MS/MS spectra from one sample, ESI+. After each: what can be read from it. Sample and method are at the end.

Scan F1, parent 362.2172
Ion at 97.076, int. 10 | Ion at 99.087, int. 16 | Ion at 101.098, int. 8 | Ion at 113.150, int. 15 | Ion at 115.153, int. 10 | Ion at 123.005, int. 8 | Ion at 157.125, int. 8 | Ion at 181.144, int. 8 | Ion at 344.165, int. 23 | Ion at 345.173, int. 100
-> Composition C17H32NO7+; not identified further. A better scan would help confirm this. Retention time: 897 s.

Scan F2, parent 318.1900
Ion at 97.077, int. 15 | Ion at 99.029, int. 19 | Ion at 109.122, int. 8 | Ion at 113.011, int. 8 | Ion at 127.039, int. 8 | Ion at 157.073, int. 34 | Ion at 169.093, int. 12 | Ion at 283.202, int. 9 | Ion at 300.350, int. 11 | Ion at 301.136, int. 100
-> Composition C15H28NO6+; not identified further. A better scan would help confirm this. Much of the strong signal is not assigned to this ion. Retention time: 906 s.

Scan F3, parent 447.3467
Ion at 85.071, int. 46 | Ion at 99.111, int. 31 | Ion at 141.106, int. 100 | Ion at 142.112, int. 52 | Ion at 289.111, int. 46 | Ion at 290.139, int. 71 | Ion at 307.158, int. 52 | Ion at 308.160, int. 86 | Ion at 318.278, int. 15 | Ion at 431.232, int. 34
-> Tentative composition C28H47O4+. A better scan would help confirm this. Much of the strong signal is not assigned to this ion. Retention time: 907 s.

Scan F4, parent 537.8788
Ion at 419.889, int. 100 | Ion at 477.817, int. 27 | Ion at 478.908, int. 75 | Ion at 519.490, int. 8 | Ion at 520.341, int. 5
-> Likely inorganic or metal-containing ion. Retention time: 908 s.

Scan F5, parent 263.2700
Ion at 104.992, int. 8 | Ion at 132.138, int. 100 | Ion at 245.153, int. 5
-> Tentative composition C14H35N2O2+. Retention time: 914 s.
Peak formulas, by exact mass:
132.138 C7H18NO+

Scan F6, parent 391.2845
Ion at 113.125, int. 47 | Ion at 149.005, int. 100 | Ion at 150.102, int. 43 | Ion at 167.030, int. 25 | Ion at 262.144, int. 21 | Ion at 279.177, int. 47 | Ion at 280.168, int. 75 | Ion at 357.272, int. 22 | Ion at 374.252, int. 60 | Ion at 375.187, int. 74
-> Tentative composition C24H39O4+. A better scan would help confirm this. Much of the strong signal is not assigned to this ion. Retention time: 921 s.

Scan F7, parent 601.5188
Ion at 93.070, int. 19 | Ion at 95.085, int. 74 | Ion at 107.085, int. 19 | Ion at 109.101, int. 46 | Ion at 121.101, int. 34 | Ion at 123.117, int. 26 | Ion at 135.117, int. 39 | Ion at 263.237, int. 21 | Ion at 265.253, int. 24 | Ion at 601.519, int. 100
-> Ion C39H69O4+, likely [M+H-H2O]+ of C39H70O5; structure open. Retention time: 928 s.
Peak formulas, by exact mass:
601.519 precursor
265.253 C18H33O+
263.237 C18H31O+
135.117 C10H15+
123.117 C9H15+
121.101 C9H13+
109.101 C8H13+
107.085 C8H11+
95.085 C7H11+
93.070 C7H9+

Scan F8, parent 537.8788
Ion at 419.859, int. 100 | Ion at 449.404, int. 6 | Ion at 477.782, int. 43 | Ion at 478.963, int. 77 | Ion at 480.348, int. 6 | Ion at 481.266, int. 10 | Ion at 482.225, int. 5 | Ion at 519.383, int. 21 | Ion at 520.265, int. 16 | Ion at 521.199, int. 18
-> Likely inorganic or metal-containing ion. A better scan would help confirm this. Retention time: 932 s.

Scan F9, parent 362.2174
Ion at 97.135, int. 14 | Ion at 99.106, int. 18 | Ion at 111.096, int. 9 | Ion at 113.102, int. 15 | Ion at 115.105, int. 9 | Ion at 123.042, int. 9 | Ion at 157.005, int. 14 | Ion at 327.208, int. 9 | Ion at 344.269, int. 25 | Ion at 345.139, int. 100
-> Composition C17H32NO7+; not identified further. A better scan would help confirm this. Retention time: 932 s.

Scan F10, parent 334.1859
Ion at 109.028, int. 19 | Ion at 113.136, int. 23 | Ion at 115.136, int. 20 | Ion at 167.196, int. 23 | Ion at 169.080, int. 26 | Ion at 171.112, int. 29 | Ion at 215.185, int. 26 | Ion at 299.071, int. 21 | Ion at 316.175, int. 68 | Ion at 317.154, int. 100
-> Tentative composition C15H28NO7+. A better scan would help confirm this. Retention time: 936 s.

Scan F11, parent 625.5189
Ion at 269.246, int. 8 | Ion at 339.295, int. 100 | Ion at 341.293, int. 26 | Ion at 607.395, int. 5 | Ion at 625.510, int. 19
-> Composition C41H69O4+; not identified further. A better scan would help confirm this. Much of the strong signal is not assigned to this ion. Retention time: 937 s.

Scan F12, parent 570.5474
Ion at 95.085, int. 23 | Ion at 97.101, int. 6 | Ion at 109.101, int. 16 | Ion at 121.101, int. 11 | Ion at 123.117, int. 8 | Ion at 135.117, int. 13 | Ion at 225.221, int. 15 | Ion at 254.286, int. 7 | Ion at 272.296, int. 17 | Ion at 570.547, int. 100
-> By mass alone: 135.117 C10H15+, 123.117 C9H15+, 121.101 C9H13+, 109.101 C8H13+, 97.101 C7H13+, 95.085 C7H11+. Retention time: 941 s.

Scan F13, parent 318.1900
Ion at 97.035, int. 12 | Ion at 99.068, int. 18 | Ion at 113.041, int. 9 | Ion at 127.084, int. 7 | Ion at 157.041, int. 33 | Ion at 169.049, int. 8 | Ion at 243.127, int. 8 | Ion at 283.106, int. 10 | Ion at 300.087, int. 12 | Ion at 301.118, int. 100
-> Composition C15H28NO6+; not identified further. A better scan would help confirm this. Much of the strong signal is not assigned to this ion. Retention time: 951 s.

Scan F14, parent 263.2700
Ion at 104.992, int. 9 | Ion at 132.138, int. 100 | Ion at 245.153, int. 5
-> Tentative composition C14H35N2O2+. Retention time: 951 s.
Peak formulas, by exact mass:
132.138 C7H18NO+

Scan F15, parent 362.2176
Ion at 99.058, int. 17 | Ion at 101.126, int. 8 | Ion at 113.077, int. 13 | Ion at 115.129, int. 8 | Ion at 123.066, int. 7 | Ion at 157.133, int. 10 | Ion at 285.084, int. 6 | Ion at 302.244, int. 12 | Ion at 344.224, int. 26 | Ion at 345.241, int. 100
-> Composition C17H32NO7+; not identified further. A better scan would help confirm this. Retention time: 955 s.

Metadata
Organism or sample type: Homo sapiens
Instrument: LTQ Velos ETD
Preparation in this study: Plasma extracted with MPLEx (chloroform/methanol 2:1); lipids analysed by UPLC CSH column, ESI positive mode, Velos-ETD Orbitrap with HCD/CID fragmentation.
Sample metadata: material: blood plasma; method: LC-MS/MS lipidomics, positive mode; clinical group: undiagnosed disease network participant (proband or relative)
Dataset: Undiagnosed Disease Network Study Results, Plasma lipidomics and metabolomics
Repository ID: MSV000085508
